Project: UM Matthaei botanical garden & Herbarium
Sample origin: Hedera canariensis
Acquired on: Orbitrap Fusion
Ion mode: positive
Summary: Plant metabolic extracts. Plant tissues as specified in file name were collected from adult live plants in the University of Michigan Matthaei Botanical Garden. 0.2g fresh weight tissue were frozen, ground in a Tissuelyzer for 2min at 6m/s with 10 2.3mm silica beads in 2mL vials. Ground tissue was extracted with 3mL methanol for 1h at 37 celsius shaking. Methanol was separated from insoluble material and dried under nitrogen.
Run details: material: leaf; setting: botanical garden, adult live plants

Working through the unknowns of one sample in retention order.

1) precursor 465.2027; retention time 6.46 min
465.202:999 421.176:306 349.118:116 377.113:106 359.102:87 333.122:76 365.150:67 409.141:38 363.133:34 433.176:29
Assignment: C26H29N2O6+; most likely C26H28N2O6 as [M+H]+. No structure assigned. A better scan would help confirm this. Confidence 0.72.
Assigned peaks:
  m/z 465.202 precursor
  m/z 433.176 C25H25N2O5+ (loss of CH4O)
  m/z 421.176 C24H25N2O5+ (loss of C2H4O)
  m/z 377.113 C21H17N2O5+ (loss of C5H12O)
  m/z 365.150 C21H21N2O4+ (loss of C5H8O2)
  m/z 349.118 C20H17N2O4+ (loss of C6H12O2)

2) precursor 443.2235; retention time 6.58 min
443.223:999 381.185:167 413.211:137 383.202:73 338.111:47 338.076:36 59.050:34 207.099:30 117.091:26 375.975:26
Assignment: Tentative composition C16H32N6NaO7+. Confidence 0.66.
Assigned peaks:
  m/z 443.223 precursor
  m/z 413.211 C15H30N6NaO6+ (loss of CH2O)
  m/z 383.202 C14H28N6NaO5+ (loss of C2H4O2)
  m/z 381.185 C14H26N6NaO5+ (loss of C2H6O2)
  m/z 117.091 C6H13O2+
  m/z 59.050 C3H7O+

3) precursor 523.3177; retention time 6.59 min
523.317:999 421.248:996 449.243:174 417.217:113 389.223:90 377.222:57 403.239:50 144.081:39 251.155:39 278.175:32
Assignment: Candidate ion formulas, none certain: C31H43N2O5+, score 0.09.

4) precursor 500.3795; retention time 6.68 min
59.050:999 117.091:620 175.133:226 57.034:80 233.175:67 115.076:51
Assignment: [M+NH4]+ of C24H50O9, probably PPG (8), CC(O)COC(C)COC(C)COC(C)COC(C)COC(C)COC(C)COC(C)CO. Class: Organooxygen compounds. Confidence 0.72.
Assigned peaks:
  m/z 233.175 C12H25O4+
  m/z 175.133 C9H19O3+
  m/z 117.091 C6H13O2+
  m/z 115.076 C6H11O2+
  m/z 59.050 C3H7O+
  m/z 57.034 C3H5O+
Possible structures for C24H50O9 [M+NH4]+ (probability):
  PPG (8), CC(O)COC(C)COC(C)COC(C)COC(C)COC(C)COC(C)COC(C)CO (0.72)
  CC(O)COC(C)COC(C)COC(C)COCC(C)OCC(C)OCC(C)OCC(C)O (0.06)
  none of these (0.22)

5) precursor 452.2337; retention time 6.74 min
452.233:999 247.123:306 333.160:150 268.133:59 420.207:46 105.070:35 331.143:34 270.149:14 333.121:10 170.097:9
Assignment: Losses from the precursor: CH4O to 420.207. Candidate ion formulas, none certain: C29H30N3O2+, score 0.90. If right, neutral C29H29N3O2, [M+H]+. Assuming C29H30N3O2+: peaks explained: 420.207 C28H26N3O+, 333.160 C21H21N2O2+, 270.149 C17H20NO2+, 268.133 C17H18NO2+, 247.123 C17H15N2+, 105.070 C8H9+.

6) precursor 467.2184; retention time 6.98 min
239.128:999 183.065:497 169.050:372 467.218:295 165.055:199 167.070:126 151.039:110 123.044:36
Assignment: Fragments with one fitting formula: 169.050 C8H9O4+. Candidate ion formulas, none certain: C26H31N2O6+, score 0.46.

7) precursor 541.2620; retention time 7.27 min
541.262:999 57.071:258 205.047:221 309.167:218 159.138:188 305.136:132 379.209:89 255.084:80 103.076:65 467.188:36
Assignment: [M+Na]+ of C25H42O11; a weak lead is C=CC1C(OC2OC(CO)C(O)C(O)C2O)OC=C(C(=O)OC)C1CC(OCCCC)OCCCC or something close to it. Class: Prenol lipids. Confidence 0.68.
Assigned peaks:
  m/z 541.262 precursor
  m/z 467.188 C21H32NaO10+ (loss of C4H10O)
  m/z 379.209 C19H32NaO6+ (loss of C6H10O5)
  m/z 309.167 C15H26NaO5+
  m/z 305.136 C15H22NaO5+
  m/z 255.084 C10H16NaO6+
  m/z 205.047 C9H10NaO4+
  m/z 159.138 C9H19O2+
  m/z 103.076 C5H11O2+
  m/z 57.071 C4H9+
Possible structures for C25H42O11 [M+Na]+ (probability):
  C=CC1C(OC2OC(CO)C(O)C(O)C2O)OC=C(C(=O)OC)C1CC(OCCCC)OCCCC (0.68)
  CCCCCCCCOC1CC2C(C(=O)OC)=COC(OC3OC(CO)C(O)C(O)C3O)C2C(C)O1 (0.03)
  none of these (0.29)

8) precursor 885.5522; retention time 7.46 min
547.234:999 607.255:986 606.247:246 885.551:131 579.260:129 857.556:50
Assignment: [M+H]+ of C55H72N4O6; a weak lead is Pheophytin-b, C=Cc1c(C)c2cc3nc(c4c5[nH]c(cc6nc(cc1[nH]2)C(C=O)=C6CC)c(C)c5C(=O)C4C(=O)OC)C(CCC(=O)OCC=C(C)CCCC(C)CCCC(C)CCCC(C)C)C3C or something close to it. Confidence 0.67.
Assigned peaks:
  m/z 885.551 precursor
  m/z 857.556 C54H73N4O5+ (loss of CO)
  m/z 607.255 C35H35N4O6+
  m/z 606.247 C35H34N4O6+•
  m/z 579.260 C34H35N4O5+
  m/z 547.234 C33H31N4O4+
Possible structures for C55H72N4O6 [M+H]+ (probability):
  Pheophytin-b, C=Cc1c(C)c2cc3nc(c4c5[nH]c(cc6nc(cc1[nH]2)C(C=O)=C6CC)c(C)c5C(=O)C4C(=O)OC)C(CCC(=O)OCC=C(C)CCCC(C)CCCC(C)CCCC(C)C)C3C (0.67)
  none of these (0.33)

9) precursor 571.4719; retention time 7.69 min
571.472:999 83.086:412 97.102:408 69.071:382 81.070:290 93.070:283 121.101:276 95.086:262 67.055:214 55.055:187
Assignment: Tentative composition C37H63O4+.
Assigned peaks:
  m/z 571.472 precursor
  m/z 121.101 C9H13+
  m/z 97.102 C7H13+
  m/z 95.086 C7H11+
  m/z 93.070 C7H9+
  m/z 83.086 C6H11+
  m/z 81.070 C6H9+
  m/z 69.071 C5H9+
  m/z 67.055 C5H7+
  m/z 55.055 C4H7+

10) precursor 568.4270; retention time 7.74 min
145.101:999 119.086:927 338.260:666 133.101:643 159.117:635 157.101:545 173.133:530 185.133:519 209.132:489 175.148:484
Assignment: Fragments with one fitting formula: 173.133 C13H17+, 159.117 C12H15+, 157.101 C12H13+, 145.101 C11H13+, 133.101 C10H13+, 119.086 C9H11+. Candidate ion formulas, none certain: C38H54N3O+, score 0.15.

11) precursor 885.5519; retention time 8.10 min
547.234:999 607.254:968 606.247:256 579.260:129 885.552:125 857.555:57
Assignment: [M+H]+ of C55H72N4O6; a weak lead is Pheophytin-b, C=Cc1c(C)c2cc3nc(c4c5[nH]c(cc6nc(cc1[nH]2)C(C=O)=C6CC)c(C)c5C(=O)C4C(=O)OC)C(CCC(=O)OCC=C(C)CCCC(C)CCCC(C)CCCC(C)C)C3C or something close to it. Class: Tetrapyrroles and derivatives. Confidence 0.67.
Assigned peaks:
  m/z 885.552 precursor
  m/z 607.254 C35H35N4O6+
  m/z 606.247 C35H34N4O6+•
  m/z 579.260 C34H35N4O5+
  m/z 547.234 C33H31N4O4+
Possible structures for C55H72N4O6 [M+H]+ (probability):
  Pheophytin-b, C=Cc1c(C)c2cc3nc(c4c5[nH]c(cc6nc(cc1[nH]2)C(C=O)=C6CC)c(C)c5C(=O)C4C(=O)OC)C(CCC(=O)OCC=C(C)CCCC(C)CCCC(C)CCCC(C)C)C3C (0.67)
  none of these (0.33)

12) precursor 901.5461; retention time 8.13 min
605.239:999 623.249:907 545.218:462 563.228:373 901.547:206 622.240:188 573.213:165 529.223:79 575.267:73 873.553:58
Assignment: Tentative composition C55H73N4O7+. Confidence 0.64.
Assigned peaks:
  m/z 901.547 precursor
  m/z 873.553 C54H73N4O6+ (loss of CO)
  m/z 623.249 C35H35N4O7+
  m/z 605.239 C35H33N4O6+
  m/z 573.213 C34H29N4O5+
  m/z 563.228 C33H31N4O5+
  m/z 545.218 C33H29N4O4+
Possible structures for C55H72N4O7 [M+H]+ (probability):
  C=Cc1c(C)c2cc3nc(c4c5[nH]c(cc6nc(cc1[nH]2)C(C=O)=C6CC)c(C)c5C(=O)C4(O)C(=O)OC)C(CCC(=O)OCC=C(C)CCCC(C)CCCC(C)CCCC(C)C)C3C (0.43)
  none of these (0.57)

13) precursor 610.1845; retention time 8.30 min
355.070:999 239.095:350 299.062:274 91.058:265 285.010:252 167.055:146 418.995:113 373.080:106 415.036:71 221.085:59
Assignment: Reads as siloxane background ion. Confidence 0.95.

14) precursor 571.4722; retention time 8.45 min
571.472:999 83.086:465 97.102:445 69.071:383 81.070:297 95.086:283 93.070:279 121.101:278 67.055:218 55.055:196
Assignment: Tentative composition C37H63O4+.
Assigned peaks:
  m/z 571.472 precursor
  m/z 121.101 C9H13+
  m/z 97.102 C7H13+
  m/z 95.086 C7H11+
  m/z 93.070 C7H9+
  m/z 83.086 C6H11+
  m/z 81.070 C6H9+
  m/z 69.071 C5H9+
  m/z 67.055 C5H7+
  m/z 55.055 C4H7+

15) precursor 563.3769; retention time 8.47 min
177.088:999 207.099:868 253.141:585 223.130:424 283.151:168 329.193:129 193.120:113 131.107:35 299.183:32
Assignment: Candidate ion formulas, none certain: C27H56NaO10+, score 0.66. If right, neutral C27H56O10, [M+Na]+.
